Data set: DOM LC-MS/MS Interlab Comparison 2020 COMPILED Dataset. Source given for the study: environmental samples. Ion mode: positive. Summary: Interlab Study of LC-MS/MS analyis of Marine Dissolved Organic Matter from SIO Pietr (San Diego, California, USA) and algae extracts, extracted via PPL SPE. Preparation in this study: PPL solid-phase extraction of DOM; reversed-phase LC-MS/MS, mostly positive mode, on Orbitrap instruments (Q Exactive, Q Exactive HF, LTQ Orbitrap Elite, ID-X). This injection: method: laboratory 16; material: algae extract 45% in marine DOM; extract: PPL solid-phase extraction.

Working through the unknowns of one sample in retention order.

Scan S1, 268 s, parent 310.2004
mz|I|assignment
84.0440|141|C4H6NO+
85.0473|43|
120.0803|534|C8H10N+
121.0837|512|
122.0674|30|
130.0493|42|C5H8NO3+
138.0908|184|C8H12NO+
164.0788|37|
180.1011|214|C10H14NO2+
181.1045|380|
187.0939|46|
232.0947|32|
233.0992|33|
250.1053|39|
278.1023|53|
292.1178|59|
293.1205|59|
310.2004|1000|precursor
ID: C17H28NO4+; most likely C17H27NO4 as [M+H]+. No structure assigned. This scan alone may not settle the call.

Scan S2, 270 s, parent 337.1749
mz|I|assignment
189.0896|59|C12H13O2+
203.1048|61|
228.0646|75|
231.0979|70|C9H15N2O5+
245.1174|59|C15H17O3+ (C2H8N2O2 lost)
259.0989|68|
260.0910|119|C14H14NO4+ (C3H11NO lost)
273.1129|73|
277.1162|168|
287.1376|256|C16H19N2O3+ (CH6O2 lost)
291.1263|70|
292.0800|81|
292.1167|164|C15H18NO5+ (C2H7N lost)
305.1110|227|
305.1482|204|C16H21N2O4+ (CH4O lost)
319.1227|132|
319.1633|114|C17H23N2O4+ (H2O lost)
337.1749|1000|precursor
ID: Best ion formula, uncertain: C17H25N2O5+. This scan alone may not settle the call.

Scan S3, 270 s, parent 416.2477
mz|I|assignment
59.0492|202|C3H7O+
89.0592|377|C4H9O2+ (*CCOCCO)
117.0541|1000|C5H9O3+
133.0854|218|C6H13O3+ (*CCOCCOCCO)
161.0800|102|C7H13O4+
177.1114|70|C8H17O4+ (*CCOCCOCCOCCO)
399.2208|76|C17H35O10+ (NH3 lost)
ID: Likely COC(=O)COCCOCCOCCOCCOCCOCCOCCO (C17H34O10, [M+NH4]+). Class: Carboxylic acids and derivatives.
Possible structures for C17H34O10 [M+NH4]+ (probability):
COC(=O)COCCOCCOCCOCCOCCOCCOCCO, p=70%
O=C(O)CCOCCOCCOCCOCCOCCOCCOCCO, p=4%
something else, p=26%

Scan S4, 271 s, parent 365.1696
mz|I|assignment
86.0961|48|C5H12N+
213.0900|41|C14H13O2+
227.1032|40|
259.0931|60|
273.1171|52|
287.0949|47|
287.1344|50|
291.1292|41|
301.1096|53|
305.1073|64|
305.1427|56|
315.1312|96|
319.1210|64|
333.1050|91|
333.1430|223|C17H21N2O5+ (CH4O lost)
347.1176|99|
347.1582|180|C18H23N2O5+ (H2O lost)
365.1691|1000|precursor
ID: Best ion formula, uncertain: C18H25N2O6+. This scan alone may not settle the call.

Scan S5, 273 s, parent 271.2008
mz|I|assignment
81.0696|23|C6H9+
88.0753|43|C4H10NO+
95.0851|79|C7H11+
99.0912|217|C5H11N2+
109.0643|27|C7H9O+
113.0956|42|C7H13O+
123.0799|24|C8H11O+
151.0747|29|
165.0903|24|
175.0744|19|
179.0694|20|
193.0850|29|
211.0951|34|
211.1114|22|
211.1431|55|C11H19N2O2+ (C3H8O lost)
211.1788|31|
253.1288|18|
271.2004|1000|precursor
ID: C14H27N2O3+; most likely C14H26N2O3 as [M+H]+. No structure assigned. This scan alone may not settle the call.

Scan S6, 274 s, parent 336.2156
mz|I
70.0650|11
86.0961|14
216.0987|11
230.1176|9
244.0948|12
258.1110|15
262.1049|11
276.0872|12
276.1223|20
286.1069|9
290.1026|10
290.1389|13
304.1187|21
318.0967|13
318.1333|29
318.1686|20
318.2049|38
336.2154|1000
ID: Best ion formula, uncertain: C19H30NO4+.

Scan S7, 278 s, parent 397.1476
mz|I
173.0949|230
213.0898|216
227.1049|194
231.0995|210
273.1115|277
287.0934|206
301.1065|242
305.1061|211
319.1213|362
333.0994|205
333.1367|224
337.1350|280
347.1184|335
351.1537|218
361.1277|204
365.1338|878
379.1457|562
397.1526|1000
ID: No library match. Formula: undetermined.

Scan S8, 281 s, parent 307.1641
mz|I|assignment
138.0907|29|C8H12NO+
147.0908|114|C9H11N2+
159.0797|41|C11H11O+
173.0953|42|C12H13O+
187.0740|30|C12H11O2+
201.0890|41|
219.0984|32|
233.1170|31|C14H17O3+ (C2H6N2O lost)
243.1104|41|
247.1034|42|
247.1461|31|
258.1113|74|C15H16NO3+ (CH7NO lost)
261.1134|41|
275.1006|69|
275.1375|268|C15H19N2O3+ (CH4O lost)
289.1097|44|
289.1528|238|C16H21N2O3+ (H2O lost)
307.1638|1000|precursor
ID: Best ion formula, uncertain: C16H23N2O4+.
